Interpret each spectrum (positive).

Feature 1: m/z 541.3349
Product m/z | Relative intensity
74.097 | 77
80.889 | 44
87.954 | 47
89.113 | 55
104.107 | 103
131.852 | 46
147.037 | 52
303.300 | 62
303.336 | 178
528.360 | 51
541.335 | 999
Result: By mass alone: 104.107 C5H14NO+, 74.097 C4H12N+. Formula: undetermined. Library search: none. RT 10.2 min.

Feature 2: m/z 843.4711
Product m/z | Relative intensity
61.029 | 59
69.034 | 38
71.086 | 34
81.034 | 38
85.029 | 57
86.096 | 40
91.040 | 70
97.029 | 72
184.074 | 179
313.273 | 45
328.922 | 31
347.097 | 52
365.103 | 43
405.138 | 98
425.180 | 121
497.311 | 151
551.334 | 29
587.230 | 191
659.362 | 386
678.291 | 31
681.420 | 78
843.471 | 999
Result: Mass differences fit C6H10O5 to 681.420. By mass alone: 97.029 C5H5O2+, 91.040 C3H7O3+, 61.029 C2H5O2+. Formula: undetermined. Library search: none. RT 10.2 min.

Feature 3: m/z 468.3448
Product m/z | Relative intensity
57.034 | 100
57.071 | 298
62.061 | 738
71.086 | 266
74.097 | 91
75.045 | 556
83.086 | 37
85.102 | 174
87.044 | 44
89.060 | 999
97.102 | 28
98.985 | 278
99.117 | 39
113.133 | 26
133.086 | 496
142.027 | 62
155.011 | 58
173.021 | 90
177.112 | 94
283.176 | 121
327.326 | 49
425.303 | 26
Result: A weak lead: LPE O-18:0, C23H50NO6P, [M+H]+. RT 10.4 min.

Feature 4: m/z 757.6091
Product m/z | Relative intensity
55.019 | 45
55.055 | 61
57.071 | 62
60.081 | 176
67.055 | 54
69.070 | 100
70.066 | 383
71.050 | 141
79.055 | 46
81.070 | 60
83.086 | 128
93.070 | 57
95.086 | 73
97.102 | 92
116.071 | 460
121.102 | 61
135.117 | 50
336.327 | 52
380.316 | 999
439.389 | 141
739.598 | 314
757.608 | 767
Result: By mass alone: 116.071 C5H10NO2+, 71.050 C4H7O+, 70.066 C4H8N+. Formula candidates: C46H81N2O6+, score 0.66. Top candidate: [M+H]+ of C46H80N2O6. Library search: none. RT 10.4 min.

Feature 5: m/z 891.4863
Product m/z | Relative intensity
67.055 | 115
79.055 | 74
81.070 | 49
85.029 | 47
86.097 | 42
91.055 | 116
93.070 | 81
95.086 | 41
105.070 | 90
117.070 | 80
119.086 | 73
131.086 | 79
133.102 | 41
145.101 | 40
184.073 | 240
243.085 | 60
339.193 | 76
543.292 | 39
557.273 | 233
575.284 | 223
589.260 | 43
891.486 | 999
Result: By mass alone: 105.070 C8H9+, 93.070 C7H9+, 91.055 C7H7+. Formula: undetermined. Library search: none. RT 10.4 min.

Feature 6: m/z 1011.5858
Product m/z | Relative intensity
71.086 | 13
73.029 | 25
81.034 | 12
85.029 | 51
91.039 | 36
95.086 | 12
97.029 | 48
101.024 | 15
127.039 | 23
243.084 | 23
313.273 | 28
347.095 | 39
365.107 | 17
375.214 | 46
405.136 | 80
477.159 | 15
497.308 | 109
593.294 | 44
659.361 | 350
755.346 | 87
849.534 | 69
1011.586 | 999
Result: Mass differences fit C6H10O5 to 849.534. By mass alone: 97.029 C5H5O2+, 91.039 C3H7O3+, 85.029 C4H5O2+. Formula: undetermined. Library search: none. RT 10.4 min.

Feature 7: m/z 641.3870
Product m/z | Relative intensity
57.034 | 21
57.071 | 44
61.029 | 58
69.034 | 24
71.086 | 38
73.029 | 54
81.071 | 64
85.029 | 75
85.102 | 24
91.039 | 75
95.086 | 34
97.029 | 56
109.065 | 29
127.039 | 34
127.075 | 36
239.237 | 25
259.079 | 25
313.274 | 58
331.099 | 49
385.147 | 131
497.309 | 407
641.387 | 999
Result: By mass alone: 91.039 C3H7O3+, 85.029 C4H5O2+, 81.071 C6H9+. Formula candidates: C32H58NaO11+, score 0.20. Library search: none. RT 10.4 min.

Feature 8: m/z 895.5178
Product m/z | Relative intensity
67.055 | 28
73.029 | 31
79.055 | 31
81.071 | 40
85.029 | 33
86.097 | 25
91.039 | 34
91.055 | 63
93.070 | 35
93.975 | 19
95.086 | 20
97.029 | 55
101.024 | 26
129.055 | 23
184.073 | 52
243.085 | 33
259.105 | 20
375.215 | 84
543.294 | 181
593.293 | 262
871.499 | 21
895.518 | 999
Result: By mass alone: 97.029 C5H5O2+, 93.070 C7H9+, 91.055 C7H7+. Formula: undetermined. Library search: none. RT 10.4 min.

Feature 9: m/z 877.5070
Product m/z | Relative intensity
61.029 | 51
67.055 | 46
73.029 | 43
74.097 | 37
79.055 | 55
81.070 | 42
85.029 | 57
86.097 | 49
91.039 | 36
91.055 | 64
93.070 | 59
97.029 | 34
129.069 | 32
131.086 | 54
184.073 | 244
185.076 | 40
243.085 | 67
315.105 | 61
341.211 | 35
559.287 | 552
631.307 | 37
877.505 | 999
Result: By mass alone: 93.070 C7H9+, 91.055 C7H7+, 85.029 C4H5O2+. Formula: undetermined. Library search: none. RT 10.5 min.

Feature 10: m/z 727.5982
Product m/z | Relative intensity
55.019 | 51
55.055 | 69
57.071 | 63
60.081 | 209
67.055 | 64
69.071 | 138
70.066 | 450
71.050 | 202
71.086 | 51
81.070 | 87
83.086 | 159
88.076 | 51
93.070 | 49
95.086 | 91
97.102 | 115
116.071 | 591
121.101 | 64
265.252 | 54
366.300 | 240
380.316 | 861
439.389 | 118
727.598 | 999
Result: By mass alone: 116.071 C5H10NO2+, 71.050 C4H7O+, 70.066 C4H8N+. Formula candidates: C45H79N2O5+, score 0.47. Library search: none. RT 10.5 min.

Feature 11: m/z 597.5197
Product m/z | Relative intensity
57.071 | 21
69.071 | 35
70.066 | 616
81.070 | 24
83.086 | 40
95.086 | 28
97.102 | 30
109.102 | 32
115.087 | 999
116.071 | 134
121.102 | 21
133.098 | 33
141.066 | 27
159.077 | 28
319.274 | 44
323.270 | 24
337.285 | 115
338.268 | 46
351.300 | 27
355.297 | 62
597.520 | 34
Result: C35H69N2O5+; most likely C35H68N2O5 as [M+H]+. No structure assigned. Class: Carboxylic acids and derivatives. RT 10.5 min.
Ranked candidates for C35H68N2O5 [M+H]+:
CCCCCCCCCCCCC(CC(=O)NC(CCCN)C(=O)O)OC(=O)CCCCCCCCCCCC(C)C (in silico) (0.10)
CC(C)CCCCCCCCCCCC(=O)OC(CCCCCCCCCC(C)C)CC(=O)NC(CCCN)C(=O)O (in silico) (0.05)
CCCCCCCCCCCCCCC(=O)OC(CCCCCCC)CCCCCCC(=O)NC(CCCN)C(=O)O (0.03)
5-amino-2-(9-undecanoyloxynonadecanoylamino)pentanoic acid, CCCCCCCCCCC(=O)OC(CCCCCCCCCC)CCCCCCCC(=O)NC(CCCN)C(=O)O (0.03)
none of these (0.79)

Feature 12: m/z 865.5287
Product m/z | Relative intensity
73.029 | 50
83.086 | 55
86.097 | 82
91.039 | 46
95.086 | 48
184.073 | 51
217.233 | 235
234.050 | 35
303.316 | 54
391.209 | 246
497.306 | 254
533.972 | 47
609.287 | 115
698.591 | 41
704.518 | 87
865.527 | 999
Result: By mass alone: 95.086 C7H11+, 86.097 C5H12N+, 83.086 C6H11+. Formula: undetermined. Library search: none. RT 10.6 min.

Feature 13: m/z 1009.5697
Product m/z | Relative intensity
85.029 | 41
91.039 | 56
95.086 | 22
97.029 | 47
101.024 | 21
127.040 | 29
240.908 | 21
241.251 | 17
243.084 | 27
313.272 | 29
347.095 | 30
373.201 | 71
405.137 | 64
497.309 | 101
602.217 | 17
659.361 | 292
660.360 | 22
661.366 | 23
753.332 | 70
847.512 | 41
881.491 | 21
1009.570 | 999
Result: By mass alone: 97.029 C5H5O2+, 91.039 C3H7O3+, 85.029 C4H5O2+. Formula: undetermined. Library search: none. RT 10.6 min.

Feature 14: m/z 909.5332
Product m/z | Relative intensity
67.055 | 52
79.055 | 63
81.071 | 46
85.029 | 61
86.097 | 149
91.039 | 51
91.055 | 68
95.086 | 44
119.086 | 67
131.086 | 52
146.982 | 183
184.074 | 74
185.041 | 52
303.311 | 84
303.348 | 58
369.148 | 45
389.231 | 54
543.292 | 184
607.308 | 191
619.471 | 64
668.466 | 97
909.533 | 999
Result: By mass alone: 119.086 C9H11+, 91.055 C7H7+, 86.097 C5H12N+. Formula: undetermined. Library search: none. RT 10.7 min.

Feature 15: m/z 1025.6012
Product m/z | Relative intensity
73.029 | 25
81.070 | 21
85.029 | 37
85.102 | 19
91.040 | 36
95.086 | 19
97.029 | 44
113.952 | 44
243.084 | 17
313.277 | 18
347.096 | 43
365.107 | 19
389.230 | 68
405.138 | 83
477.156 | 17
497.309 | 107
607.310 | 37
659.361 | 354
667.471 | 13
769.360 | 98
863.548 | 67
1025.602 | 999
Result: Mass differences fit C6H10O5 to 863.548. By mass alone: 97.029 C5H5O2+, 91.040 C3H7O3+, 85.029 C4H5O2+. Formula: undetermined. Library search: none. RT 10.7 min.

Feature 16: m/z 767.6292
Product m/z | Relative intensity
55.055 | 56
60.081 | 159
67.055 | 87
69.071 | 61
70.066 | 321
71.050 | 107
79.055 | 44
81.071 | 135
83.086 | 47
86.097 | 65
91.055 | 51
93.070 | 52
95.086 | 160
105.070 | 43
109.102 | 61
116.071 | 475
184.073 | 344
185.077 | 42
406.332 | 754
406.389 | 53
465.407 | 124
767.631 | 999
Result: By mass alone: 116.071 C5H10NO2+, 81.071 C6H9+, 60.081 C3H10N+. Formula: undetermined. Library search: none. RT 10.7 min.

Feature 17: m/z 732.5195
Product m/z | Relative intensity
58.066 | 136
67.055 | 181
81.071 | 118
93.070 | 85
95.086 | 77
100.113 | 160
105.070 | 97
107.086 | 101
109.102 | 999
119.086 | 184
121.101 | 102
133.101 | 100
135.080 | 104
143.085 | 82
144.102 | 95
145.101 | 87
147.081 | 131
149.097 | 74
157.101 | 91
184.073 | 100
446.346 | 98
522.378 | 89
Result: Ion formula probably C46H70NO6+. RT 10.8 min.

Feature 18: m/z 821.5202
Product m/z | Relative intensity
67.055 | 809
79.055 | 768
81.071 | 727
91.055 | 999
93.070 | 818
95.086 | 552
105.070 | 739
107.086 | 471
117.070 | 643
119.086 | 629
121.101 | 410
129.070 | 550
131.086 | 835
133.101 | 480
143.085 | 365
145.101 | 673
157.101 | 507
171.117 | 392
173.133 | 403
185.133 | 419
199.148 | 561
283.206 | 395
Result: By mass alone: 131.086 C10H11+, 93.070 C7H9+, 91.055 C7H7+. Formula: undetermined. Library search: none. RT 11.0 min.

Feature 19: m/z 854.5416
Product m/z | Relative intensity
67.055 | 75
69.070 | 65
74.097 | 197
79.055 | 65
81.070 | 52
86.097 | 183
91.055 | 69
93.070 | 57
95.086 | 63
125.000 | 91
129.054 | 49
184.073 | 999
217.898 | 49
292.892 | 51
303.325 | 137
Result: By mass alone: 86.097 C5H12N+, 74.097 C4H12N+, 67.055 C5H7+. Formula: undetermined. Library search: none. RT 11.0 min.

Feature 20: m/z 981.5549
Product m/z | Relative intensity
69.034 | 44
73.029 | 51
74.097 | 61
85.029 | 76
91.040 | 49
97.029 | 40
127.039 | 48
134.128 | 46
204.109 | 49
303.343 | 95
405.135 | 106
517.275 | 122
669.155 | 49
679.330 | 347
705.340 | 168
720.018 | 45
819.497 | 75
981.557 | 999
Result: By mass alone: 85.029 C4H5O2+, 74.097 C4H12N+, 73.029 C3H5O2+. Formula: undetermined. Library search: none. RT 11.1 min.

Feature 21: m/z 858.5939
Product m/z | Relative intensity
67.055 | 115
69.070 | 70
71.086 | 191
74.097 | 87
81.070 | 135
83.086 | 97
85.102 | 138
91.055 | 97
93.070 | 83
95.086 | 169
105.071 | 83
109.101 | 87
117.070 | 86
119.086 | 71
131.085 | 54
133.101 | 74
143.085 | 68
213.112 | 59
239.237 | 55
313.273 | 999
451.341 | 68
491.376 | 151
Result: By mass alone: 95.086 C7H11+, 85.102 C6H13+, 71.086 C5H11+. Formula: undetermined. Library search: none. RT 11.1 min.

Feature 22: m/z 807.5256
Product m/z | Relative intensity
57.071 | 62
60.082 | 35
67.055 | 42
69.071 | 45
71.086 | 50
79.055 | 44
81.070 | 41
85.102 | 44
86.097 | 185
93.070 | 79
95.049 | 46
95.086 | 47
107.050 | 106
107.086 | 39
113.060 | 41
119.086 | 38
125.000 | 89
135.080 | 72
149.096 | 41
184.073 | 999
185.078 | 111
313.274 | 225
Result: By mass alone: 107.050 C7H7O+, 93.070 C7H9+, 86.097 C5H12N+. Formula: undetermined. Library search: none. RT 11.1 min.

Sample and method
Source given for the study: environmental samples
Mass spectrometer: Q Exactive HF
Study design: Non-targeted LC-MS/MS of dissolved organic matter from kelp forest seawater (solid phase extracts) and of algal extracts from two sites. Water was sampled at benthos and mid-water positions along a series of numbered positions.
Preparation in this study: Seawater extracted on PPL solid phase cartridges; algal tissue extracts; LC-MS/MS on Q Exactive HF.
Setting: kelp forest site 1
Material: algal tissue extract
Project: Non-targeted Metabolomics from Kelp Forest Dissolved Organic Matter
